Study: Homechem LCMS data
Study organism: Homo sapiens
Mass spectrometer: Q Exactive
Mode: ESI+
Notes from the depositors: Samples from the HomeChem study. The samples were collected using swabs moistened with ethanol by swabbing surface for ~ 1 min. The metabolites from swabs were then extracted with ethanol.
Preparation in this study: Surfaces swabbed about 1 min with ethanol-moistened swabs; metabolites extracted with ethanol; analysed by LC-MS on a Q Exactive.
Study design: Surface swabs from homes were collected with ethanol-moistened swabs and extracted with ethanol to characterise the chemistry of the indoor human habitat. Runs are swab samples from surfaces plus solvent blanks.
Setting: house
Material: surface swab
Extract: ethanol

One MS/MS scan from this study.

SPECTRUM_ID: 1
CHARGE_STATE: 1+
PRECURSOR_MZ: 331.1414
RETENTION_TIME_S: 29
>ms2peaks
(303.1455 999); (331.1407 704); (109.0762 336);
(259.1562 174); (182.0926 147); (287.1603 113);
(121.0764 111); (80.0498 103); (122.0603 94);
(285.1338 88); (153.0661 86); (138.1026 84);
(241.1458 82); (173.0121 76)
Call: Ion formula probably C16H19N4O4+. This ion alone may not settle the call.
Assigned peaks: 331.1407 = C16H19N4O4+ precursor; 303.1455 = C15H19N4O3+ (loss of CO); 285.1338 = C15H17N4O2+ (loss of CH2O2); 259.1562 = C14H19N4O+ (loss of C2O3); 241.1458 = C14H17N4+ (loss of C2H2O4); 182.0926 = C8H12N3O2+; 153.0661 = C7H9N2O2+; 138.1026 = C7H12N3+; 122.0603 = C7H8NO+; 121.0764 = C7H9N2+; 109.0762 = C6H9N2+; 80.0498 = C5H6N+
